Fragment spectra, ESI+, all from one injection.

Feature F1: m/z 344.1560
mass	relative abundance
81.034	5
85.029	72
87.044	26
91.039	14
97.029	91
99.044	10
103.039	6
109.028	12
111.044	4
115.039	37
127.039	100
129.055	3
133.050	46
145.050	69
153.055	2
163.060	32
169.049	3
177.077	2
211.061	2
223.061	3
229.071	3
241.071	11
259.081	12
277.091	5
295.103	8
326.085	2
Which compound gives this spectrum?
Small ions: 163.060 C6H11O5+, 133.050 C5H9O4+, 127.039 C6H7O3+, 115.039 C5H7O3+, 109.028 C6H5O2+, 103.039 C4H7O3+, 99.044 C5H7O2+, 97.029 C5H5O2+, 91.039 C3H7O3+, 87.044 C4H7O2+, 85.029 C4H5O2+, 81.034 C5H5O+. Possible markers: 163.060 (hexose oxonium). No formula scored well. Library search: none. Retention 52 s.

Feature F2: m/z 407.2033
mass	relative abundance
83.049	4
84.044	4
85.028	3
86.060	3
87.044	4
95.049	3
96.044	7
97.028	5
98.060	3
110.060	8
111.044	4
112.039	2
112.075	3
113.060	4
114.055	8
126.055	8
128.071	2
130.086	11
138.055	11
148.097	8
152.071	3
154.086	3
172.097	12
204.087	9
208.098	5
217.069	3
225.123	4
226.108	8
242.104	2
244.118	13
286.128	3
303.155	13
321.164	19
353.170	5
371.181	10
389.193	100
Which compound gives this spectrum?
Small ions: 172.097 C8H14NO3+, 148.097 C6H14NO3+, 138.055 C7H8NO2+, 130.086 C6H12NO2+, 126.055 C6H8NO2+, 114.055 C5H8NO2+, 110.060 C6H8NO+, 96.044 C5H6NO+. No formula scored well. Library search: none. Retention 52 s.

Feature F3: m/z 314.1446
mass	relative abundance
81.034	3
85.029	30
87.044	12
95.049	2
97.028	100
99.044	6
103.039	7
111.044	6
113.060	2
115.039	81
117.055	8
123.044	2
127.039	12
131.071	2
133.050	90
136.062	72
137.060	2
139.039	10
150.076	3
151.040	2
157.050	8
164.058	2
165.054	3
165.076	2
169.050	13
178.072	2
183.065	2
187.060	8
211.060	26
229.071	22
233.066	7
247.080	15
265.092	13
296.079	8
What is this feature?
Small ions: 136.062 C5H6N5+, 133.050 C5H9O4+, 117.055 C5H9O3+, 111.044 C6H7O2+, 103.039 C4H7O3+, 99.044 C5H7O2+, 97.028 C5H5O2+, 87.044 C4H7O2+, 85.029 C4H5O2+. Possible markers: 136.062 (protonated adenine). No formula scored well. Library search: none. Retention 53 s.

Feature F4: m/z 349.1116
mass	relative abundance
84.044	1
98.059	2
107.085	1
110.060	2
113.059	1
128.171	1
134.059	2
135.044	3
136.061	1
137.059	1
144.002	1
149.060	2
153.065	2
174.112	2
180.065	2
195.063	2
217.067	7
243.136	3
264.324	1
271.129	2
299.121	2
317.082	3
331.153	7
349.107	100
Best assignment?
Small ions: 110.060 C6H8NO+, 107.085 C8H11+, 84.044 C4H6NO+. Possible markers: 84.044 (glutamate or glutamine fragment). No formula scored well. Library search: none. Retention 53 s.

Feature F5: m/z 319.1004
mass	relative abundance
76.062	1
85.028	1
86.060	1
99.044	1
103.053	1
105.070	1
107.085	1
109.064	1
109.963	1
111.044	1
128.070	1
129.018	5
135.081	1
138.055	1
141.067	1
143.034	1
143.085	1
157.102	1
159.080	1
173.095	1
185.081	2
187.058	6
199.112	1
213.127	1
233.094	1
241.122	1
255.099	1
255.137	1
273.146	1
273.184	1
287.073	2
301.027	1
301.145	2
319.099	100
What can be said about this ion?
Small ions: 157.102 C12H13+, 138.055 C7H8NO2+, 135.081 C9H11O+, 111.044 C6H7O2+, 107.085 C8H11+, 105.070 C8H9+, 99.044 C5H7O2+, 86.060 C4H8NO+, 85.028 C4H5O2+. No formula scored well. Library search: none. Retention 54 s.

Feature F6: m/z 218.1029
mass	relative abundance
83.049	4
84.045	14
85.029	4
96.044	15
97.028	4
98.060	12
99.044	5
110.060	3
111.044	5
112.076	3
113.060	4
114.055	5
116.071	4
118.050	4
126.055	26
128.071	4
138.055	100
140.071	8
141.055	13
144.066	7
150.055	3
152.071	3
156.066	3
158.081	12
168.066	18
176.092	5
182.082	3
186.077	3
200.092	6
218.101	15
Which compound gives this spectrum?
Small ions: 158.081 C7H12NO3+, 144.066 C6H10NO3+, 141.055 C7H9O3+, 140.071 C7H10NO2+, 126.055 C6H8NO2+, 98.060 C5H8NO+, 96.044 C5H6NO+, 84.045 C4H6NO+. No formula scored well. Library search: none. Retention 55 s.

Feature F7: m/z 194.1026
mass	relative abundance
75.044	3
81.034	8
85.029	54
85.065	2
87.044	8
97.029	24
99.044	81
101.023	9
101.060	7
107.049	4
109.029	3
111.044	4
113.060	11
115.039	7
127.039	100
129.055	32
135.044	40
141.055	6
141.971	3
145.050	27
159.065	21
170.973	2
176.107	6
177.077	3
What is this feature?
Small ions: 101.060 C5H9O2+, 87.044 C4H7O2+. No formula scored well. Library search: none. Retention 55 s.

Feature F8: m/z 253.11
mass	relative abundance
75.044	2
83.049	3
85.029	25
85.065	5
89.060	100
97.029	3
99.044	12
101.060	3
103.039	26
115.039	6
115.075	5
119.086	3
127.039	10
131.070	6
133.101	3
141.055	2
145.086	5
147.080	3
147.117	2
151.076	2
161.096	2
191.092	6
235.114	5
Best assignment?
Small ions: 131.070 C6H11O3+, 103.039 C4H7O3+, 89.060 C4H9O2+. Possible markers: 89.060 (polyethylene glycol unit). No formula scored well. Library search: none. Retention 55 s.

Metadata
Source given for the study: environmental samples
Instrument: Q Exactive
Study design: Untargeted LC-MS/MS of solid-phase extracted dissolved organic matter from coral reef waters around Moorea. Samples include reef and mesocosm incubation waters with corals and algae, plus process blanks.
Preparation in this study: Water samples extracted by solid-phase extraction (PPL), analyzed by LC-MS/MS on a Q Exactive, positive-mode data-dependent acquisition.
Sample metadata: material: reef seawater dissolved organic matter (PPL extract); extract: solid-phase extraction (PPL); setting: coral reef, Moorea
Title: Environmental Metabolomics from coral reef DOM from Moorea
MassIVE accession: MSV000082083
